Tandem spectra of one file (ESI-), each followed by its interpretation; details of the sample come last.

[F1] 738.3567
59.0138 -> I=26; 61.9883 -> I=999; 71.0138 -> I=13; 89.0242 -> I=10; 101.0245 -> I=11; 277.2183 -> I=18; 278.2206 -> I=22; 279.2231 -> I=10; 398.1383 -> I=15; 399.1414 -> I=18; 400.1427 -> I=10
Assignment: Unassigned. Energy setting: 27.5.

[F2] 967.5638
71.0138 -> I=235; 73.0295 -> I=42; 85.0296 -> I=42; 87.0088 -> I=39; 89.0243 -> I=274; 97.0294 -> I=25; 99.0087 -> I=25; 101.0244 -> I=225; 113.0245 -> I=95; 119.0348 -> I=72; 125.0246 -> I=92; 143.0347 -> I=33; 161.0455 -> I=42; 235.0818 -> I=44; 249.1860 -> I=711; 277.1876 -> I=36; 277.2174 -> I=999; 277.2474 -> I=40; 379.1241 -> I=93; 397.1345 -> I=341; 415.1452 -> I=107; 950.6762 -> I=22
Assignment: Low-mass fragments fit 101.0244 C4H5O3-, 89.0243 C3H5O3-, 71.0138 C3H3O2-. Often a marker: 89.0243 (lactate); isomers are possible. Energy setting: 27.5.

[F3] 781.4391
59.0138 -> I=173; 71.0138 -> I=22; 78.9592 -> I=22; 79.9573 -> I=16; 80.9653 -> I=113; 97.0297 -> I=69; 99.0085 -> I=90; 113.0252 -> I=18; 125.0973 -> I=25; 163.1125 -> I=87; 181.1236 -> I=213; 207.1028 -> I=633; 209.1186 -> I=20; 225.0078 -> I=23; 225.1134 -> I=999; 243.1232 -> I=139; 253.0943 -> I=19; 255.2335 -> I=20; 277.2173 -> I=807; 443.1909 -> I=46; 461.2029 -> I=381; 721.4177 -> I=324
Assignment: Precursor loses C2H4O2 to 721.4177. Assigned ions: 721.4177 C39H61O12-, 461.2029 C21H33O11-, 277.2173 C18H29O2-, 225.1134 C12H17O4-, 207.1028 C12H15O3-, 181.1236 C11H17O2-. Tentative composition C41H65O14-. Energy setting: 27.5.

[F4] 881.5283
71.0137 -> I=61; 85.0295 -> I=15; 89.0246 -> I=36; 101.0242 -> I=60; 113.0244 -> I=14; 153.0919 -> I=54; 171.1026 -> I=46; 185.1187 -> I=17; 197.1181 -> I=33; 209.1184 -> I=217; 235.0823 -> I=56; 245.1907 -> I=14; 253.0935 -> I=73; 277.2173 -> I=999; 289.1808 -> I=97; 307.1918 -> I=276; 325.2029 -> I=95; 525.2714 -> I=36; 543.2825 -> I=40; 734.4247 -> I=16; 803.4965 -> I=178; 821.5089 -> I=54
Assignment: Low-mass fragments fit 101.0242 C4H5O3-, 71.0137 C3H3O2-. Energy setting: 27.5.

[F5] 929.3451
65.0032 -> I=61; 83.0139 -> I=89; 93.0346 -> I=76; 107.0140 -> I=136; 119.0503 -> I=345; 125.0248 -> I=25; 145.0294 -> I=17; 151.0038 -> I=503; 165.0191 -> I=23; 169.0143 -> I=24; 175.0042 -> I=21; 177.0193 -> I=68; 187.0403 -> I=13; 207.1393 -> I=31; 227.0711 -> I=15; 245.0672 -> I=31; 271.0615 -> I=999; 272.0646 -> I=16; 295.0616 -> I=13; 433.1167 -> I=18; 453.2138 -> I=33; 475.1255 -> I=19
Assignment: Low-mass fragments fit 93.0346 C6H5O-, 83.0139 C4H3O2-. Energy setting: 27.5.

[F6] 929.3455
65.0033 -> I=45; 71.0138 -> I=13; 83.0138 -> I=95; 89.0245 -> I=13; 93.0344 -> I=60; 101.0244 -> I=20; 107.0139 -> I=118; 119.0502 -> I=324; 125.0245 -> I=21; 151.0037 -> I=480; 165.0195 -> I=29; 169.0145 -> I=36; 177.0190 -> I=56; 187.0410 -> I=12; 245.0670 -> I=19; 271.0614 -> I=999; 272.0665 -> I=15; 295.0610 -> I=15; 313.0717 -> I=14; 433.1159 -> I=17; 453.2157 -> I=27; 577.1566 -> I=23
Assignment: Low-mass fragments fit 93.0344 C6H5O-, 83.0138 C4H3O2-. Energy setting: 27.5.

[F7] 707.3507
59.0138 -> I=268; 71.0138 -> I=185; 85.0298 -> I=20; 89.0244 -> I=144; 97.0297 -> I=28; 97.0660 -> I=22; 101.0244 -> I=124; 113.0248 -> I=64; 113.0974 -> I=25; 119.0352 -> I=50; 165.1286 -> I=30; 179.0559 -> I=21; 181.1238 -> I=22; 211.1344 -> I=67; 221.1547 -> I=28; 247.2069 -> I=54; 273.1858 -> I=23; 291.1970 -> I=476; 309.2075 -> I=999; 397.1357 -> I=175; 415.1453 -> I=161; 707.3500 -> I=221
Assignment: Fragment formulas: 309.2075 C18H29O4-, 291.1970 C18H27O3-. Tentative composition C33H55O16-. Energy setting: 27.5.

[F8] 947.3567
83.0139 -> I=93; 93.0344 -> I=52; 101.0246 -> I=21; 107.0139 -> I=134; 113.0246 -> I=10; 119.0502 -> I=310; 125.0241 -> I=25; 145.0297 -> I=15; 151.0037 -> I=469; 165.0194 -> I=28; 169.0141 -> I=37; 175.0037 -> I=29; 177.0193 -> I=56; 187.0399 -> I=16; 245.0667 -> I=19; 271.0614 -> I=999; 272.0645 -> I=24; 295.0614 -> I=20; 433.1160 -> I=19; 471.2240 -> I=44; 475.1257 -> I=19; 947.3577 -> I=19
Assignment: Low-mass fragments fit 93.0344 C6H5O-, 83.0139 C4H3O2-. Energy setting: 27.5.

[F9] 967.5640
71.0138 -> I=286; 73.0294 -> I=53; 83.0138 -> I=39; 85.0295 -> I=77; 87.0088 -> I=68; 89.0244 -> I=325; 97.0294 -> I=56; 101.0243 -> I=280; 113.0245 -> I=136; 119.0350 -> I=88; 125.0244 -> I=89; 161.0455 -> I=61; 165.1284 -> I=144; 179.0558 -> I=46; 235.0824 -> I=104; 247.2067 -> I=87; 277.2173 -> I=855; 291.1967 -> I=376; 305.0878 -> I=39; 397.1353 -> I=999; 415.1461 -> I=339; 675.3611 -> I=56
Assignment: Low-mass fragments fit 101.0243 C4H5O3-, 89.0244 C3H5O3-, 71.0138 C3H3O2-. Often a marker: 89.0244 (lactate); isomers are possible. Energy setting: 27.5.

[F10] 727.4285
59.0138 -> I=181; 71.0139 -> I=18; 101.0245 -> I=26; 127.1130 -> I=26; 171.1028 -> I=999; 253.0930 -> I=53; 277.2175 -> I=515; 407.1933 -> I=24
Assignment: Ranked ion formulas (unconfirmed): C38H63O13-, score 0.52. The first would be C38H64O13 as [M-H]-. If C38H63O13-: fragments: 277.2175 C18H29O2-, 171.1028 C9H15O3-, 59.0138 C2H3O2-. Energy setting: 27.5.

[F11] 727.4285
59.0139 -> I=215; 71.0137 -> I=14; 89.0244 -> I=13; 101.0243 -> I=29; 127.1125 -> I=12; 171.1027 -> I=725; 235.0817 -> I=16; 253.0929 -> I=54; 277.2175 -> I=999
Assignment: Ranked ion formulas (unconfirmed): C38H63O13-, score 0.53. If C38H63O13-: fragments: 277.2175 C18H29O2-, 253.0929 C9H17O8-, 171.1027 C9H15O3-, 59.0139 C2H3O2-. Energy setting: 27.5.

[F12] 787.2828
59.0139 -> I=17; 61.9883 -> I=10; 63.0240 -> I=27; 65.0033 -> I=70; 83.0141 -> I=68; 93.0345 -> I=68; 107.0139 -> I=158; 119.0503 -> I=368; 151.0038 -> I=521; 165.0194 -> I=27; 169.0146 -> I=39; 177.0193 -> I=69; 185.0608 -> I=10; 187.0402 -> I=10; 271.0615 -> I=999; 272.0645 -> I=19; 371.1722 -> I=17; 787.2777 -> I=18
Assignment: Low-mass fragments fit 93.0345 C6H5O-, 83.0141 C4H3O2-. Energy setting: 27.5.

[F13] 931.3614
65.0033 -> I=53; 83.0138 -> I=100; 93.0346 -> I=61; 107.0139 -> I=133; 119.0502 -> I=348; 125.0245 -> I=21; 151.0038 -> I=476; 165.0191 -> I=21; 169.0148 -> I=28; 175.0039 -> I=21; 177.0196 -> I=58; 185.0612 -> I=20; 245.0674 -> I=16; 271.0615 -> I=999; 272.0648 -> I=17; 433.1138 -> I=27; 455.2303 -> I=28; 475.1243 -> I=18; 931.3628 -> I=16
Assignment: Low-mass fragments fit 93.0346 C6H5O-, 83.0138 C4H3O2-. Energy setting: 27.5.

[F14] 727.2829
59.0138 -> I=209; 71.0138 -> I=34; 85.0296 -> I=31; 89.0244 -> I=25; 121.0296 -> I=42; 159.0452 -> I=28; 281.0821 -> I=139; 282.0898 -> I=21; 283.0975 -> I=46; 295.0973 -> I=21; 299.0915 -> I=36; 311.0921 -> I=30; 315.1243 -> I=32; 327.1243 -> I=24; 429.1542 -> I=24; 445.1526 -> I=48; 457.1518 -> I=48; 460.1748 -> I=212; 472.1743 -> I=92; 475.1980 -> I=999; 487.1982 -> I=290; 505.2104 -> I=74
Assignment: Fragment formulas: 487.1982 C26H31O9-, 475.1980 C25H31O9-. Tentatively COc1cc(C2Oc3c(OC)cc(CCCOC4OC(C)C(O)C(O)C4O)cc3C2CO)ccc1OC1OC(CO)C(O)C(O)C1O or a related isomer (C32H44O15, [M+CH3COO]-). Energy setting: 27.5.

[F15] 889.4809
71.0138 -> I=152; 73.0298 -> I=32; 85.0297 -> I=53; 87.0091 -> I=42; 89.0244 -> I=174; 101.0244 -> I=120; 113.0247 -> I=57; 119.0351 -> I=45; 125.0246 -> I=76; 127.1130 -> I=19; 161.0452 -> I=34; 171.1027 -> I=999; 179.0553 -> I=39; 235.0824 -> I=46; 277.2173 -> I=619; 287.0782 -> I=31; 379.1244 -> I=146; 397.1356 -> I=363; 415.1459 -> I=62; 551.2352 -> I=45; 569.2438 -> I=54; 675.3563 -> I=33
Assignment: Main product ions: 277.2173 C18H29O2-, 171.1027 C9H15O3-. Tentative composition C44H73O18-. Energy setting: 27.5.

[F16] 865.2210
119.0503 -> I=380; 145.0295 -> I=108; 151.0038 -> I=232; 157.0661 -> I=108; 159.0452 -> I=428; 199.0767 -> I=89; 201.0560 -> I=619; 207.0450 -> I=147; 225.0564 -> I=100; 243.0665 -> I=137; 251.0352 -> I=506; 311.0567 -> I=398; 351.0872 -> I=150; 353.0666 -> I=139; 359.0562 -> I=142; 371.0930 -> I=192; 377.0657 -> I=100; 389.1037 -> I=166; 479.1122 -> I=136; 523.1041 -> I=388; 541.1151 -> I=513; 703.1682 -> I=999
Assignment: Precursor loses C6H10O5 to 703.1682, C12H20O10 to 541.1151. Fragment formulas: 703.1682 C36H31O15-, 201.0560 C12H9O3-. Ion C42H41O20-, likely [M-H]- of C42H42O20; structure open. Energy setting: 27.5.

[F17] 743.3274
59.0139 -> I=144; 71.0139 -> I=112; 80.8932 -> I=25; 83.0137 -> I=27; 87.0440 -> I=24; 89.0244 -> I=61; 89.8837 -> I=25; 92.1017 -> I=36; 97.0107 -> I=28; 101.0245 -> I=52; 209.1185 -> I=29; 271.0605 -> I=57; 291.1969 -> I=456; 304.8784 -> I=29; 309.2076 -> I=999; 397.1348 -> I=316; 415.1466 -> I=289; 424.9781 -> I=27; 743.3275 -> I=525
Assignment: Peaks explained: 415.1466 C15H27O13-, 397.1348 C15H25O12-, 309.2076 C18H29O4-, 291.1969 C18H27O3-. Tentative composition C33H56ClO16-. Energy setting: 27.5.

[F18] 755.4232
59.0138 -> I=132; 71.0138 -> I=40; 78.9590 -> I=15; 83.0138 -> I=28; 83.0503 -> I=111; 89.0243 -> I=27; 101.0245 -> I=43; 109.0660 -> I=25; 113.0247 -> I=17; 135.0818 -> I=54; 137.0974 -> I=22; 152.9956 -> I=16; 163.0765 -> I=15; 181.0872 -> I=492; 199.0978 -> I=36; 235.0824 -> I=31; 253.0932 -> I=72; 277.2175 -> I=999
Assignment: Ranked ion formulas (unconfirmed): C39H63O14-, score 0.79. The first would be C39H64O14 as [M-H]-. If C39H63O14-: assigned ions: 277.2175 C18H29O2-, 253.0932 C9H17O8-, 181.0872 C10H13O3-, 135.0818 C9H11O-, 83.0503 C5H7O-, 59.0138 C2H3O2-. Energy setting: 27.5.

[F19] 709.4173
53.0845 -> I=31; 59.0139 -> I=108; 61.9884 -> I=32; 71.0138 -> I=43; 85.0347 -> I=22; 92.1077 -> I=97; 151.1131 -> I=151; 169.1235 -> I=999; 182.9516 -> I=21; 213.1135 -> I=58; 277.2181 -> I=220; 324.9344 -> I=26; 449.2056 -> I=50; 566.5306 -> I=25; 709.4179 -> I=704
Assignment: Low-mass fragments fit 169.1235 C10H17O2-, 151.1131 C10H15O-, 59.0139 C2H3O2-. Ranked ion formulas (unconfirmed): C39H57N4O8-, score 0.08. Energy setting: 27.5.

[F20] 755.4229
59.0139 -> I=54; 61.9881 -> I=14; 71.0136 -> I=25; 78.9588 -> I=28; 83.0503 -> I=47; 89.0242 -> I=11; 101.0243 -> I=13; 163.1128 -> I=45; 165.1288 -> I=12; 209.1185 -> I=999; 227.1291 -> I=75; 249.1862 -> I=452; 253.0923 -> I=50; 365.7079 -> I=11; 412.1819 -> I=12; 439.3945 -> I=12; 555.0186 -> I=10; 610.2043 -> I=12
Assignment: Low-mass fragments fit 59.0139 C2H3O2-. Ranked ion formulas (unconfirmed): C39H63O14-, score 0.84. Energy setting: 27.5.

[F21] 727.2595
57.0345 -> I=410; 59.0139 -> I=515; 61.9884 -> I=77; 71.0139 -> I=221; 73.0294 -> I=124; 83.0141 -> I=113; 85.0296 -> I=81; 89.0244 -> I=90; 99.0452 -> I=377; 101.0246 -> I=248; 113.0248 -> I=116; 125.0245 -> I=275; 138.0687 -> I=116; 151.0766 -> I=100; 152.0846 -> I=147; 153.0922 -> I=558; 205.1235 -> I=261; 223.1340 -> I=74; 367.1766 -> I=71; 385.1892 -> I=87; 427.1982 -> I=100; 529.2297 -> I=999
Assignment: Ranked ion formulas (unconfirmed): C37H43O15-, score 0.64; C32H43N2O17-, score 0.16. The first would be C37H44O15 as [M-H]-. If C37H43O15-: fragment formulas: 529.2297 C25H37O12-, 153.0922 C9H13O2-, 59.0139 C2H3O2-, 57.0345 C3H5O-. Energy setting: 27.5.

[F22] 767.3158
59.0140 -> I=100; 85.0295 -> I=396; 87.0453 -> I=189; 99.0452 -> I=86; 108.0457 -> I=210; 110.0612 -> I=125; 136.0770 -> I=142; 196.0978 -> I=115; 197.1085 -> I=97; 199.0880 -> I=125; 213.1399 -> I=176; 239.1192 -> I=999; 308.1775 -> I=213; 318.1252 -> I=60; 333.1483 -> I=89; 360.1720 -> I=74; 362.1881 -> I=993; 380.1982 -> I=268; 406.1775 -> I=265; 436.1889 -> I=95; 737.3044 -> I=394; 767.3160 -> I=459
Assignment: Precursor loses CH2O to 737.3044. Low-mass fragments fit 108.0457 C6H6NO-, 87.0453 C4H7O2-, 85.0295 C4H5O2-. Energy setting: 27.5.

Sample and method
Species named by the depositors: Cycas revoluta
MS platform: Q Exactive
Study: Reference metabolome of Cycas revoluta, several tissues, redundant spectra removed
